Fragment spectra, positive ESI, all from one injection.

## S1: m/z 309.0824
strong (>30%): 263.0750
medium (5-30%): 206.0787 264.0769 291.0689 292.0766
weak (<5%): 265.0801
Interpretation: Tentative composition C17H13N2O4+. This scan alone may not settle the call. tR 1.6 min.

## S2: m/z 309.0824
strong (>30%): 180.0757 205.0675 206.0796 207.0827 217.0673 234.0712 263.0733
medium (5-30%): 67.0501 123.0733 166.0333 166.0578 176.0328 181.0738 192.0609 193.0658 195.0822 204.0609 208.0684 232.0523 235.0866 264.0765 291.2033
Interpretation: Tentative composition C17H13N2O4+. This scan alone may not settle the call. Some main peaks are unassigned, so the spectrum may be mixed. tR 1.6 min.

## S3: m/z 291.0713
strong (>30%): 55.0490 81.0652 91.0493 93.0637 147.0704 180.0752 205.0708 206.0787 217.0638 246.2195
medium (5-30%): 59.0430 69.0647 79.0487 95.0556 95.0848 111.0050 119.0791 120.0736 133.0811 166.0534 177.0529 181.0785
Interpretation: Tentative composition C15H12N2NaO3+. Another ion of the same compound would help confirm this. Some main peaks are unassigned, so the spectrum may be mixed. tR 1.6 min.

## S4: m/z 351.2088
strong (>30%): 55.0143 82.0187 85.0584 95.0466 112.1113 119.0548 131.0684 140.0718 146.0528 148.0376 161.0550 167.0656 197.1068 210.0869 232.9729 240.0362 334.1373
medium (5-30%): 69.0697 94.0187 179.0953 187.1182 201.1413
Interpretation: Small ions: 140.0718 C7H10NO2+, 112.1113 C7H14N+, 69.0697 C5H9+. tR 1.6 min.

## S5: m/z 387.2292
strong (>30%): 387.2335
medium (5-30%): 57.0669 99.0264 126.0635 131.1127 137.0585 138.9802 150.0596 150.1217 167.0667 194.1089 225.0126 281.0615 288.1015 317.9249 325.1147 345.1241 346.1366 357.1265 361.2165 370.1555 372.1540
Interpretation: Small ions: 150.1217 C5H16N3O2+. tR 1.6 min.

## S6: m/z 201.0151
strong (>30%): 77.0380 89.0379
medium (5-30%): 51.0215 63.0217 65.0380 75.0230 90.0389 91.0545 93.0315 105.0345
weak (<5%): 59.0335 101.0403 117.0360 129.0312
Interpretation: Ranked ion formulas (unconfirmed): C7H9N2OS2+, score 0.26; C9H6NaO4+, score 0.08. tR 1.7 min.

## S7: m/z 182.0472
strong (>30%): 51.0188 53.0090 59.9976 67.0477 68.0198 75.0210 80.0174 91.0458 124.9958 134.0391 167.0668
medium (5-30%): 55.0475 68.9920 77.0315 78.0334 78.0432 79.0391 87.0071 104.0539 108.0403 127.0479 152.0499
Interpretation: Tentative composition C6H8N5S+. This scan alone may not settle the call. Some main peaks are unassigned, so the spectrum may be mixed. tR 1.8 min.

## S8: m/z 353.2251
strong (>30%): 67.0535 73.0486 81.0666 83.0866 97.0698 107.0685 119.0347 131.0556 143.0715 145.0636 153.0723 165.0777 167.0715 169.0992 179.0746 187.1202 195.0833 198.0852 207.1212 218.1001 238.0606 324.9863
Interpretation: Tentative composition C18H34NaO5+. This scan alone may not settle the call. tR 1.8 min.

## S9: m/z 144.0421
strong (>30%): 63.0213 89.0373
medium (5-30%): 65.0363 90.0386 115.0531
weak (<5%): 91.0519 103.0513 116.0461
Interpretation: Tentative composition C9H6NO+. tR 1.8 min.
Assigned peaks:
- m/z 89.0373 C7H5+ loss of C2HNO
- m/z 63.0213 C5H3+ loss of C4H3NO

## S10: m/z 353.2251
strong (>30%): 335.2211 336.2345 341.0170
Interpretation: Tentative composition C18H34NaO5+. This scan alone may not settle the call. tR 1.9 min.

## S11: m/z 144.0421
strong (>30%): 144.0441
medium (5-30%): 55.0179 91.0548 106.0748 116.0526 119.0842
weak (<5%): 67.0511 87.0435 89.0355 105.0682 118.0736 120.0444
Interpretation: Small ions: 87.0435 C4H7O2+, 55.0179 C3H3O+. tR 1.9 min.

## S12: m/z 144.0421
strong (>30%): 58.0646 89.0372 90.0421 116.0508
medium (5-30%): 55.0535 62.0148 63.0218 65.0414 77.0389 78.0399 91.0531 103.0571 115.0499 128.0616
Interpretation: Small ions: 77.0389 C6H5+. tR 1.9 min.

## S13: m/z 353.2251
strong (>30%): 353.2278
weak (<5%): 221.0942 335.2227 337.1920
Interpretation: Tentative composition C18H34NaO5+. This scan alone may not settle the call. tR 1.9 min.

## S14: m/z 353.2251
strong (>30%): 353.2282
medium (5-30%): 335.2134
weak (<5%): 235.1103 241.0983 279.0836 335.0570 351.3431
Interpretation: Tentative composition C18H34NaO5+. This scan alone may not settle the call. tR 1.9 min.

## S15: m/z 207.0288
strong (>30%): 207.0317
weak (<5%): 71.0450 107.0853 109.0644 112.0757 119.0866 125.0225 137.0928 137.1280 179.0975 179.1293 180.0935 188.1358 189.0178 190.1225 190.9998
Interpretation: Losses from the precursor: H2O to 189.0178. tR 1.9 min.

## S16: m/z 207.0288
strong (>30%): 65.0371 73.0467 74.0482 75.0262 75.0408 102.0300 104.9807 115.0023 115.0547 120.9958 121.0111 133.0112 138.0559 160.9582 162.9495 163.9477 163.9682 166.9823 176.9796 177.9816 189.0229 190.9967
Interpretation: Small ions: 115.0023 C4H3O4+. tR 1.9 min.

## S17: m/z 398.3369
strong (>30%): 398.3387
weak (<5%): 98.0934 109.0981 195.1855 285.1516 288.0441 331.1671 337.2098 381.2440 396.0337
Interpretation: Composition C27H44NO+; not identified further. This scan alone may not settle the call. tR 1.9 min.

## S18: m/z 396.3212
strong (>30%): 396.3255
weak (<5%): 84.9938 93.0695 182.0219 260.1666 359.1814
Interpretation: Tentative composition C27H42NO+. This scan alone may not settle the call. tR 2.0 min.

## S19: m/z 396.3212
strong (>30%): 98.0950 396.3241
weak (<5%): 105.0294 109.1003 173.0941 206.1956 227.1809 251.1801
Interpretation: Small ions: 98.0950 C6H12N+. Ranked ion formulas (unconfirmed): C22H42N3O3+, score 0.14. tR 2.0 min.

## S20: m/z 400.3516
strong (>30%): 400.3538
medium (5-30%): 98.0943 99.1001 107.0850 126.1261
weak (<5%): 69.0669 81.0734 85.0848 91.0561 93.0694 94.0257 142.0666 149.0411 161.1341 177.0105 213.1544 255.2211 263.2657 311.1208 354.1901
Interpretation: Composition C27H46NO+; not identified further. This scan alone may not settle the call. tR 2.0 min.

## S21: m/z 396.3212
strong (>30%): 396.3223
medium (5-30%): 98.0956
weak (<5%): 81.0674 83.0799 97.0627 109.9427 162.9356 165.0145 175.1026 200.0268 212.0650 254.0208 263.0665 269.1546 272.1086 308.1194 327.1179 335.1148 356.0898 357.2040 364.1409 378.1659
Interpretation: Tentative composition C27H42NO+. This scan alone may not settle the call. tR 2.0 min.

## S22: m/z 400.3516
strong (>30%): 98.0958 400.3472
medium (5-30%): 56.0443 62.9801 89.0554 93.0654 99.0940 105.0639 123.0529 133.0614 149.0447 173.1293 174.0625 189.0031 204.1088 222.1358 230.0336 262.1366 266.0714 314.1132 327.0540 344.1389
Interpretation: Small ions: 105.0639 C3H9N2O2+, 98.0958 C6H12N+. tR 2.0 min.

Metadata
Source: Antarctic bacteria
Acquired on: Agilent QTOF
Sample metadata: medium: GYA; treatment: untreated control
Study: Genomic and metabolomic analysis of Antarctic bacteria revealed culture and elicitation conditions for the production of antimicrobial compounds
